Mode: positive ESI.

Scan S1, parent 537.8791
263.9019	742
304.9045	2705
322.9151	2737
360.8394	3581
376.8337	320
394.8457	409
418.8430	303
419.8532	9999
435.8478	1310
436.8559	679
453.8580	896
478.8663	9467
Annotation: Reads as inorganic or metal-containing ion. Estimated probability 0.80. It comes off at 7.1 min.

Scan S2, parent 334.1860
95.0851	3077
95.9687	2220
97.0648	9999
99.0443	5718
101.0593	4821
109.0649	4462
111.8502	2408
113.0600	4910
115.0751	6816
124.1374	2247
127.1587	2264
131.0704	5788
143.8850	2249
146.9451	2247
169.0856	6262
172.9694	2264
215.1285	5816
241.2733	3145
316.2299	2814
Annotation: Likely formula C15H24O7 ([M+NH4]+, ion C15H28NO7+). A better scan would help confirm this. Estimated probability 0.75. It comes off at 7.1 min.
Annotated peaks: 95.0851 C7H11+ | 97.0648 C6H9O+ | 99.0443 C5H7O2+ | 101.0593 C5H9O2+ | 109.0649 C7H9O+ | 113.0600 C6H9O2+ | 115.0751 C6H11O2+ | 131.0704 C6H11O3+ | 169.0856 C9H13O3+ (C6H15NO4 lost) | 215.1285 C11H19O4+ (C4H9NO3 lost)

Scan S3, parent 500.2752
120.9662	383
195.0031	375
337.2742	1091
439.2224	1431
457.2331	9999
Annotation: A weak lead: LPE 18:2, C23H44NO7P, [M+Na]+. Estimated probability 0.53. It comes off at 7.2 min.
Annotated peaks: 337.2742 C21H37O3+ (C2H7NNaO4P lost) | 439.2224 C21H37NaO6P+ (C2H7NO lost) | 457.2331 C21H39NaO7P+ (C2H5N lost)

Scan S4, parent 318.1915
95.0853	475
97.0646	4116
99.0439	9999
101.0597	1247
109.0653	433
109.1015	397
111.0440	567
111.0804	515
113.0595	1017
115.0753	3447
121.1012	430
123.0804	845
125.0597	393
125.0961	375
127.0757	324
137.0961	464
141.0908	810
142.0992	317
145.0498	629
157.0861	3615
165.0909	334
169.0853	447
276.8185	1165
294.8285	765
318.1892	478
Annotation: Likely formula C15H24O6 ([M+NH4]+, ion C15H28NO6+). Estimated probability 0.86. It comes off at 7.2 min.
Annotated peaks: 95.0853 C7H11+ | 97.0646 C6H9O+ | 99.0439 C5H7O2+ | 101.0597 C5H9O2+ | 109.0653 C7H9O+ | 111.0440 C6H7O2+ | 111.0804 C7H11O+ | 113.0595 C6H9O2+ | 115.0753 C6H11O2+ | 121.1012 C9H13+ (C6H15NO6 lost) | 123.0804 C8H11O+ (C7H17NO5 lost) | 137.0961 C9H13O+ (C6H15NO5 lost) | 141.0908 C8H13O2+ (C7H15NO4 lost) | 145.0498 C6H9O4+ (C9H19NO2 lost) | 157.0861 C8H13O3+ (C7H15NO3 lost) | 169.0853 C9H13O3+ (C6H15NO3 lost) | 318.1892 C15H28NO6+ (precursor)
Ranked candidates for C15H24O6 [M+NH4]+: CC=COC1C(C2COC(C)(C)O2)OC2OC(C)(C)OC21 0.11 | other 0.89

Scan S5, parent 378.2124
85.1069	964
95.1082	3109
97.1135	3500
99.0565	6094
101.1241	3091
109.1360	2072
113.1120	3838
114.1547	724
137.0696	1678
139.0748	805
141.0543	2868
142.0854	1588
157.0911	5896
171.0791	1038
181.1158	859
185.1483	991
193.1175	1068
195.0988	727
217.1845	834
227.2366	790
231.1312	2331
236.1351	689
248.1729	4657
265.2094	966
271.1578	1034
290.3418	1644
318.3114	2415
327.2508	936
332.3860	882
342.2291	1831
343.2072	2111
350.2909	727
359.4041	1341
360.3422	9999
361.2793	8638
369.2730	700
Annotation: Tentative composition C17H32NO8+. A better scan would help confirm this. It comes off at 7.2 min.

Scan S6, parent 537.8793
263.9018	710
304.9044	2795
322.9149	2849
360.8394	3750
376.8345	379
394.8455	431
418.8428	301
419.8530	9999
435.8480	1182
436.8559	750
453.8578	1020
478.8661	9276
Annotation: Reads as inorganic or metal-containing ion. Estimated probability 0.80. It comes off at 7.3 min.

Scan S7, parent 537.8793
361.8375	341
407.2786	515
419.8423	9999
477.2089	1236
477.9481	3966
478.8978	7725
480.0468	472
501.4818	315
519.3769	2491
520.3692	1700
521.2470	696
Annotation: Reads as inorganic or metal-containing ion. Estimated probability 0.80. It comes off at 7.3 min.

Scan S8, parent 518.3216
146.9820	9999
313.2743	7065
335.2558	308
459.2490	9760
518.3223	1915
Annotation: A weak lead: LPC 16:0, C24H50NO7P, [M+Na]+. Estimated probability 0.64. It comes off at 7.3 min.
Annotated peaks: 146.9820 C2H5NaO4P+ | 313.2743 C19H37O3+ | 459.2490 C21H41NaO7P+ (C3H9N lost) | 518.3223 C24H50NNaO7P+ (precursor)

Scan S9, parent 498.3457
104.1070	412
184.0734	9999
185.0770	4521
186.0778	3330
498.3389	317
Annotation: Ion formula C24H51NO7P+; adduct and structure open. Likely class: Glycerophospholipids. What was isolated is the M+2 isotope of that ion. Estimated probability 0.90. It comes off at 7.3 min.

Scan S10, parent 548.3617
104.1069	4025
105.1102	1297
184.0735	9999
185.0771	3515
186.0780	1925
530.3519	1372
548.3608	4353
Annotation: A weak lead: LPC 20:3, C28H52NO7P, [M+H]+. What was isolated is the M+2 isotope of that ion. Estimated probability 0.63. It comes off at 7.3 min.

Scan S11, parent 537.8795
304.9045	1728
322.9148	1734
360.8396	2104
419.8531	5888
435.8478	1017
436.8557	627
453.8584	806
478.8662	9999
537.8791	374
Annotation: Reads as inorganic or metal-containing ion. Estimated probability 0.80. It comes off at 7.4 min.

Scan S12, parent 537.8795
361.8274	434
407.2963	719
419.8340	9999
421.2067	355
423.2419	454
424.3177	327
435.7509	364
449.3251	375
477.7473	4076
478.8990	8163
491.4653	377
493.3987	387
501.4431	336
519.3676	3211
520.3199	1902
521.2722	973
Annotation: Reads as inorganic or metal-containing ion. A better scan would help confirm this. Estimated probability 0.78. It comes off at 7.4 min.

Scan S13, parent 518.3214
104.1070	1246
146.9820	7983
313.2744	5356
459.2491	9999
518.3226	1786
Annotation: A weak lead: LPC 16:0, C24H50NO7P, [M+Na]+. Estimated probability 0.64. It comes off at 7.4 min.
Annotated peaks: 104.1070 C5H14NO+ | 146.9820 C2H5NaO4P+ | 313.2744 C19H37O3+ | 459.2491 C21H41NaO7P+ (C3H9N lost) | 518.3226 C24H50NNaO7P+ (precursor)

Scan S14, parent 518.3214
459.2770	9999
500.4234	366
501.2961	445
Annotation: Ion formula C24H50NNaO7P+; adduct and structure open. A better scan would help confirm this. Some main peaks are unassigned, so the spectrum may be mixed. It comes off at 7.4 min.

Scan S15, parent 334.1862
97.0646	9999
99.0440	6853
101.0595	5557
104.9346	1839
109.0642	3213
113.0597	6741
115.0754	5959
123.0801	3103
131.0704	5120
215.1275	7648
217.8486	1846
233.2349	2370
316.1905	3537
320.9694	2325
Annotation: Likely formula C15H24O7 ([M+NH4]+, ion C15H28NO7+). A better scan would help confirm this. Estimated probability 0.74. It comes off at 7.5 min.
Annotated peaks: 97.0646 C6H9O+ | 99.0440 C5H7O2+ | 101.0595 C5H9O2+ | 109.0642 C7H9O+ | 113.0597 C6H9O2+ | 115.0754 C6H11O2+ | 123.0801 C8H11O+ | 131.0704 C6H11O3+ | 215.1275 C11H19O4+ (C4H9NO3 lost)

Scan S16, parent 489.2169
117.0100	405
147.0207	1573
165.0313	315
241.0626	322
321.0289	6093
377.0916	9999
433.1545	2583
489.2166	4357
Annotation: Precursor loses C4H8 to 433.1545. Tentative formulas, best first: C23H39O7P2+ (100% of fragment height). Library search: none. It comes off at 7.5 min.

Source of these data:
Sample origin: Homo sapiens
Acquired on: LTQ Velos ETD
Study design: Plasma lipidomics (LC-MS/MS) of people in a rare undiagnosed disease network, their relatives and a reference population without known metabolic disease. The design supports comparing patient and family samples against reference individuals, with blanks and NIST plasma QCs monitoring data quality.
Sample: method: LC-MS/MS lipidomics positive mode; material: blood plasma; clinical group: undiagnosed disease network participant (proband or relative)
Dataset: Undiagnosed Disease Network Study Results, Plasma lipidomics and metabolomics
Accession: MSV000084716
